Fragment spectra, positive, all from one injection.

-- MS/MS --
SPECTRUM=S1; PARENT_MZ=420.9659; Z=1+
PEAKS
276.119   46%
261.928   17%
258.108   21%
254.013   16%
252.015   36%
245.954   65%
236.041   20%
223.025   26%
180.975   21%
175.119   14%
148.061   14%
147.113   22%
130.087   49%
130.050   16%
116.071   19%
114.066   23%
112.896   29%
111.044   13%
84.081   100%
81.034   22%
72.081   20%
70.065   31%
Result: By mass alone: 148.061 C5H10NO4+, 147.113 C6H15N2O2+, 130.087 C6H12NO2+, 130.050 C5H8NO3+, 116.071 C5H10NO2+, 114.066 C4H8N3O+, 111.044 C6H7O2+, 84.081 C5H10N+, 81.034 C5H5O+, 72.081 C4H10N+, 70.065 C4H8N+. No confident formula. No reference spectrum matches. tR 0.2 min.

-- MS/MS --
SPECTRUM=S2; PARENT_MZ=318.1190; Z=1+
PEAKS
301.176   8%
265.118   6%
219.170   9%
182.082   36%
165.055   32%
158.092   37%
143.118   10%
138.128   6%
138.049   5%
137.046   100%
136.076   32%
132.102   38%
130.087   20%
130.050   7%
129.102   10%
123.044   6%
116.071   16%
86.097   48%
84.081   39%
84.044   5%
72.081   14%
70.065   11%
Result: By mass alone: 158.092 C6H12N3O2+, 143.118 C7H15N2O+, 137.046 C5H5N4O+, 136.076 C8H10NO+, 132.102 C6H14NO2+, 130.087 C6H12NO2+, 130.050 C5H8NO3+, 129.102 C6H13N2O+, 123.044 C7H7O2+, 116.071 C5H10NO2+, 86.097 C5H12N+, 84.081 C5H10N+, 84.044 C4H6NO+, 72.081 C4H10N+, 70.065 C4H8N+. No confident formula. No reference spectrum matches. tR 0.4 min.

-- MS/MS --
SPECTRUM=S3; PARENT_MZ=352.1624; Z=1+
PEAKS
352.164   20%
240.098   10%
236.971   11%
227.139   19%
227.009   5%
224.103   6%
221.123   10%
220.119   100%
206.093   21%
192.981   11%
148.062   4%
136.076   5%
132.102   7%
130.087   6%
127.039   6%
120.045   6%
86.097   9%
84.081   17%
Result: Losses from the precursor: C5H8O4 to 220.119. By mass alone: 136.076 C8H10NO+, 132.102 C6H14NO2+, 130.087 C6H12NO2+, 127.039 C6H7O3+, 86.097 C5H12N+, 84.081 C5H10N+. No confident formula. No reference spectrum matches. tR 0.4 min.

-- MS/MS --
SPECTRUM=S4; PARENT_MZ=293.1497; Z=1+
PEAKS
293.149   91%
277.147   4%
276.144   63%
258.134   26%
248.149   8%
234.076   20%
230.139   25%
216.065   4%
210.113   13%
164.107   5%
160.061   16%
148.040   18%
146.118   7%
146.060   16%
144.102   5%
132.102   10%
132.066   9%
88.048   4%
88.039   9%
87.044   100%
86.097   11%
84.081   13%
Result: Ion formula probably C15H21N2O4+. tR 0.5 min.
Peak formulas, by exact mass: 84.081 C5H10N+ | 86.097 C5H12N+ | 87.044 C4H7O2+ | 88.039 C3H6NO2+ | 132.066 C5H10NO3+ | 132.102 C6H14NO2+ | 144.102 C7H14NO2+ | 146.060 C9H8NO+ | 146.118 C7H16NO2+ | 148.040 C8H6NO2+ | 160.061 C6H10NO4+ | 164.107 C10H14NO+ | 210.113 C11H16NO3+ loss of C4H5NO | 216.065 C12H10NO3+ loss of C3H11NO | 234.076 C12H12NO4+ loss of C3H9N | 293.149 precursor

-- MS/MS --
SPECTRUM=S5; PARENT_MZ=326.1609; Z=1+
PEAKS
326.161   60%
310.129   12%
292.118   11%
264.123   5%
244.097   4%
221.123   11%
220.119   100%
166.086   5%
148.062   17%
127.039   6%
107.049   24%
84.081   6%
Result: Ion formula probably C17H20N5O2+. tR 0.6 min.
Peak formulas, by exact mass: 84.081 C5H10N+ | 107.049 C7H7O+ | 148.062 C6H6N5+ | 166.086 C9H12NO2+ | 220.119 C10H14N5O+ | 326.161 precursor
Chance of each structure for C17H19N5O2 [M+H]+: 0.24 4-[[[9-(oxan-2-yl)purin-6-yl]amino]methyl]phenol, Oc1ccc(CNc2ncnc3c2ncn3C2CCCCO2)cc1 | 0.03 2-[[[9-(oxan-2-yl)purin-6-yl]amino]methyl]phenol, Oc1ccccc1CNc1ncnc2c1ncn2C1CCCCO1 | 0.73 other

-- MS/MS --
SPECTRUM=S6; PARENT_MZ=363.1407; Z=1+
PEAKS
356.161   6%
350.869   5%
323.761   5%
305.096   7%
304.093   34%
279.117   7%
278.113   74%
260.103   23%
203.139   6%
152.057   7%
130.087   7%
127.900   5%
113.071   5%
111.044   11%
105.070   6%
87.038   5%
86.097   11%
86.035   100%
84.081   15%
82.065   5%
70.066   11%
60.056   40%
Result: By mass alone: 130.087 C6H12NO2+, 113.071 C5H9N2O+, 111.044 C6H7O2+, 105.070 C8H9+, 86.097 C5H12N+, 84.081 C5H10N+, 70.066 C4H8N+. No confident formula. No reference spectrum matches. tR 0.6 min.

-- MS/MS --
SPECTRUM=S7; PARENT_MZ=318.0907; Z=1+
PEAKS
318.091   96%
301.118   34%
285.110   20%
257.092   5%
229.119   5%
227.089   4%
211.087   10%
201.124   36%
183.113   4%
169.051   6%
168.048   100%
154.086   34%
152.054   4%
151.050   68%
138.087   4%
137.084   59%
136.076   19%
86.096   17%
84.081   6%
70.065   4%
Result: Likely formula C15H15N3O3S ([M+H]+, ion C15H16N3O3S+). A better scan would help confirm this. tR 0.7 min.
Peak formulas, by exact mass: 70.065 C4H8N+ | 84.081 C5H10N+ | 136.076 C8H10NO+ | 137.084 C8H11NO+• | 151.050 C7H7N2O2+ | 154.086 C8H12NO2+ | 168.048 C8H10NOS+ | 211.087 C13H11N2O+ | 257.092 C14H13N2O3+ loss of CH3NS | 285.110 C15H15N3O3+• | 318.091 precursor

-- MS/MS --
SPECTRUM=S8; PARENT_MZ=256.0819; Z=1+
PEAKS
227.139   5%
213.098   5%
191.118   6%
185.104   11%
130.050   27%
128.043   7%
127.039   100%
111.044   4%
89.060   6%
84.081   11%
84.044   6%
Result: Likely formula C11H13NO6 ([M+H]+, ion C11H14NO6+). Likely class: Carboxylic acids and derivatives. tR 0.7 min.
Peak formulas, by exact mass: 84.044 C4H6NO+ | 84.081 C5H10N+ | 89.060 C4H9O2+ | 111.044 C6H7O2+ | 127.039 C6H7O3+ | 130.050 C5H8NO3+
Chance of each structure for C11H13NO6 [M+H]+: 0.13 Cc1occc(=O)c1OC(=O)CCC(N)C(=O)O (in silico) | 0.87 other

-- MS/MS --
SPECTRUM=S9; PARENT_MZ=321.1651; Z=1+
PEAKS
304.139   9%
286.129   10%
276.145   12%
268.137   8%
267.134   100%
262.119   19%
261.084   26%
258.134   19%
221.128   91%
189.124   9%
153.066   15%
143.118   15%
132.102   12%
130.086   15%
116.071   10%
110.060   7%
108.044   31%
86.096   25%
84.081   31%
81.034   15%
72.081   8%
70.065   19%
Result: Likely formula C13H24N2O7 ([M+H]+, ion C13H25N2O7+). tR 0.7 min.
Peak formulas, by exact mass: 70.065 C4H8N+ | 72.081 C4H10N+ | 81.034 C5H5O+ | 84.081 C5H10N+ | 86.096 C5H12N+ | 108.044 C6H6NO+ | 110.060 C6H8NO+ | 116.071 C5H10NO2+ | 130.086 C6H12NO2+ | 132.102 C6H14NO2+ | 143.118 C7H15N2O+ | 153.066 C7H9N2O2+ | 189.124 C8H17N2O3+ | 221.128 C12H17N2O2+ | 258.134 C12H20NO5+ loss of CH5NO2 | 261.084 C10H15NO7+• | 267.134 C13H19N2O4+ loss of 3 H2O | 276.145 C12H22NO6+ loss of CH3NO | 286.129 C13H20NO6+ loss of H2O + NH3 | 304.139 C13H22NO7+ loss of NH3

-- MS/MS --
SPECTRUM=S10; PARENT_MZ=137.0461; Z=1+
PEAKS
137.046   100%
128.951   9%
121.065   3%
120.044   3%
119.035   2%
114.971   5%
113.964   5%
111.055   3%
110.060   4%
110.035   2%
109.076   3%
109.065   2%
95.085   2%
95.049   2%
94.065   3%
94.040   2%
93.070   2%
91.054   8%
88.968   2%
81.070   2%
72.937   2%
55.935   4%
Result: Ion formula probably C5H5N4O+. Possibly formed in the source. tR 0.8 min.

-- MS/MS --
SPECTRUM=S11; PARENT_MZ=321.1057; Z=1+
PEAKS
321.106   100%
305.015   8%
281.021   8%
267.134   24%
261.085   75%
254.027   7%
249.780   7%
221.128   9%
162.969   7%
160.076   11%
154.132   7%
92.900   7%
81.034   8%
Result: Ion formula probably C13H18N2NaO6+. A better scan would help confirm this. tR 0.9 min.
Peak formulas, by exact mass: 81.034 C5H5O+ | 160.076 C10H10NO+ | 261.085 C11H14N2NaO4+ loss of C2H4O2 | 321.106 precursor

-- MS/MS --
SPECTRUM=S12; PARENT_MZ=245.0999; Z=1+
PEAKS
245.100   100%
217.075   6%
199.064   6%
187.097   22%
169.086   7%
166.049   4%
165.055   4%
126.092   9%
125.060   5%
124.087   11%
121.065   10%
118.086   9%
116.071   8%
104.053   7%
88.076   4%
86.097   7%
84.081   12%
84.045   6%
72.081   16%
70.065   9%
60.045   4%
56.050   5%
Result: By mass alone: 126.092 C7H12NO+, 124.087 C6H10N3+, 121.065 C8H9O+, 116.071 C5H10NO2+, 88.076 C4H10NO+, 86.097 C5H12N+, 84.081 C5H10N+, 84.045 C4H6NO+, 72.081 C4H10N+, 70.065 C4H8N+, 60.045 C2H6NO+, 56.050 C3H6N+. No confident formula. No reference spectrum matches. tR 0.9 min.

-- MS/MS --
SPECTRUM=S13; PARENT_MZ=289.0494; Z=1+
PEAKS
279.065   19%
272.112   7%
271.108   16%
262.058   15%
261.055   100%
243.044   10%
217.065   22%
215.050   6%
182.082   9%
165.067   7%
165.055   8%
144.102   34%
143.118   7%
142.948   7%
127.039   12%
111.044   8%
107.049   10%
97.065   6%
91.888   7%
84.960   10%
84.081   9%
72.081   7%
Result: Ion formula probably C18H9O4+. tR 1.0 min.
Peak formulas, by exact mass: 217.065 C16H9O+ loss of C2O3 | 261.055 C17H9O3+ loss of CO

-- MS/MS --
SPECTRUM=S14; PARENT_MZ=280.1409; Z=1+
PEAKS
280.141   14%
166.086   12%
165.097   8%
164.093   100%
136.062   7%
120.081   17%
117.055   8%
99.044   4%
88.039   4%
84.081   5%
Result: [M+H]+ of C12H17N5O3; probably N6-Ethyl-deoxyadenosine, CCNc1ncnc2c1ncn2C1CC(O)C(CO)O1 or a near isomer. tR 1.1 min.
Peak formulas, by exact mass: 84.081 C5H10N+ | 88.039 C3H6NO2+ | 99.044 C5H7O2+ | 117.055 C5H9O3+ | 120.081 C8H10N+ | 136.062 C5H6N5+ | 164.093 C7H10N5+ | 166.086 C9H12NO2+ | 280.141 precursor
Chance of each structure for C12H17N5O3 [M+H]+: 0.50 N6-Ethyl-deoxyadenosine, CCNc1ncnc2c1ncn2C1CC(O)C(CO)O1 | 0.50 other

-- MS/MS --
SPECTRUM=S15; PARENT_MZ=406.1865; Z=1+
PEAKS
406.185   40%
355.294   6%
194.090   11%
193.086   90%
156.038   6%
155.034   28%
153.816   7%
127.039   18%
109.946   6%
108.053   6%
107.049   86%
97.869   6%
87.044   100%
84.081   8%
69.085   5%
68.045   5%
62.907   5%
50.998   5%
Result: Ion formula probably C21H28NO7+. tR 1.3 min.
Peak formulas, by exact mass: 84.081 C5H10N+ | 87.044 C4H7O2+ | 107.049 C7H7O+ | 127.039 C6H7O3+ | 155.034 C7H7O4+ | 193.086 C11H13O3+ | 406.185 precursor

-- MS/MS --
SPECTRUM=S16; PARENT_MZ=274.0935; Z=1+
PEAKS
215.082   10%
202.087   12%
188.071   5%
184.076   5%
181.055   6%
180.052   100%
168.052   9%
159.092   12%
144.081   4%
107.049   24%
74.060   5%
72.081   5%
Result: Ranked ion formulas (unconfirmed): C12H12N5O3+ (score 0.84, explains 89%). The first would be C12H11N5O3 as [M+H]+. Under C12H12N5O3+: peaks explained: 180.052 C6H6N5O2+, 168.052 C5H6N5O2+, 159.092 C10H11N2+, 144.081 C10H10N+, 107.049 C7H7O+. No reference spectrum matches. tR 2.1 min.

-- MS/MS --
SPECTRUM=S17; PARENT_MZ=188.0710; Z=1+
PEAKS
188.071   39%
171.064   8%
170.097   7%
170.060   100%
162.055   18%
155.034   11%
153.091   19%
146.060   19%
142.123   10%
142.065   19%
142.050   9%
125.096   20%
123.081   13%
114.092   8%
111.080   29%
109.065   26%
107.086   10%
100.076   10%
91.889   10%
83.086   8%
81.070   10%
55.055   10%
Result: Composition C11H10NO2+; not identified further. Possibly formed in the source. tR 2.1 min.

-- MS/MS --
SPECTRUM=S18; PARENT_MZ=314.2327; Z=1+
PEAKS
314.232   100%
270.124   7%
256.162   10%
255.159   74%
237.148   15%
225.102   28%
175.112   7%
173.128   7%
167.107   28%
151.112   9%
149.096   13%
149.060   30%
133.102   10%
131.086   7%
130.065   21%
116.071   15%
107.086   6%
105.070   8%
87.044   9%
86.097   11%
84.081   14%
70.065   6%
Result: Ion formula probably C17H32NO4+. tR 2.1 min.
Peak formulas, by exact mass: 70.065 C4H8N+ | 84.081 C5H10N+ | 86.097 C5H12N+ | 87.044 C4H7O2+ | 105.070 C8H9+ | 107.086 C8H11+ | 116.071 C5H10NO2+ | 130.065 C9H8N+ | 131.086 C10H11+ | 133.102 C10H13+ | 149.060 C9H9O2+ | 149.096 C10H13O+ | 151.112 C10H15O+ | 167.107 C10H15O2+ | 237.148 C14H21O3+ loss of C3H11NO | 255.159 C14H23O4+ loss of C3H9N | 314.232 precursor

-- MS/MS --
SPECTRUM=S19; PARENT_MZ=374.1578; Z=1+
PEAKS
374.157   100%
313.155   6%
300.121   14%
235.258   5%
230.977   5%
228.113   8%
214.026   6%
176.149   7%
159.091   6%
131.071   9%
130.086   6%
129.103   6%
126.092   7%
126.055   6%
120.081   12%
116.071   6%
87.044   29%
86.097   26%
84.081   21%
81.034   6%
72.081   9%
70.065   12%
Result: Ion formula probably C18H25NNaO6+. tR 2.4 min.
Peak formulas, by exact mass: 70.065 C4H8N+ | 72.081 C4H10N+ | 81.034 C5H5O+ | 84.081 C5H10N+ | 86.097 C5H12N+ | 87.044 C4H7O2+ | 116.071 C5H10NO2+ | 120.081 C8H10N+ | 126.055 C6H8NO2+ | 126.092 C7H12NO+ | 130.086 C6H12NO2+ | 131.071 C6H11O3+ | 228.113 C13H17NaO2+• | 300.121 C15H19NNaO4+ loss of C3H6O2 | 374.157 precursor

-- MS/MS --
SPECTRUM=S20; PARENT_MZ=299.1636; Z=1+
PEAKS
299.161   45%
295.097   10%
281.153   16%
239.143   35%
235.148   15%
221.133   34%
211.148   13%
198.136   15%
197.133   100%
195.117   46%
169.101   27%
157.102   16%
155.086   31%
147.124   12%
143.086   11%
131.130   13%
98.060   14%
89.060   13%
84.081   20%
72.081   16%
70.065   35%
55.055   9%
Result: Losses from the precursor: H2O to 281.153, C2H4O2 to 239.143, CH2O2 + H2O to 235.148. By mass alone: 169.101 C13H13+, 157.102 C12H13+, 155.086 C12H11+, 147.124 C5H15N4O+, 143.086 C11H11+, 131.130 C5H15N4+, 98.060 C5H8NO+, 89.060 C4H9O2+, 84.081 C5H10N+, 72.081 C4H10N+, 70.065 C4H8N+, 55.055 C4H7+. No confident formula. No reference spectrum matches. tR 2.4 min.

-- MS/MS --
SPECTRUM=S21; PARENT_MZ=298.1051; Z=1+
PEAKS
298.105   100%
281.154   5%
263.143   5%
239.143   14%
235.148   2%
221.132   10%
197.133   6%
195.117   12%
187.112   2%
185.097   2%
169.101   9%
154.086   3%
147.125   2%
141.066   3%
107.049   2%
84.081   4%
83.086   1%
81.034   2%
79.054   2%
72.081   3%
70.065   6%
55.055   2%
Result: Composition C15H17NNaO4+; not identified further. Another ion of the same compound would help confirm this. tR 2.6 min.

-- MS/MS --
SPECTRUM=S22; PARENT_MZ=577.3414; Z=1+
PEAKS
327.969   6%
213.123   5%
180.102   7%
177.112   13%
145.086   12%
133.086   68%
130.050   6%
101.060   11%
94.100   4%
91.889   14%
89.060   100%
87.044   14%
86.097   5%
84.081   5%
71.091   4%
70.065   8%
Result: By mass alone: 145.086 C7H13O3+, 133.086 C6H13O3+, 130.050 C5H8NO3+, 101.060 C5H9O2+, 89.060 C4H9O2+, 87.044 C4H7O2+, 70.065 C4H8N+. No confident formula. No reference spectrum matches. tR 2.7 min.
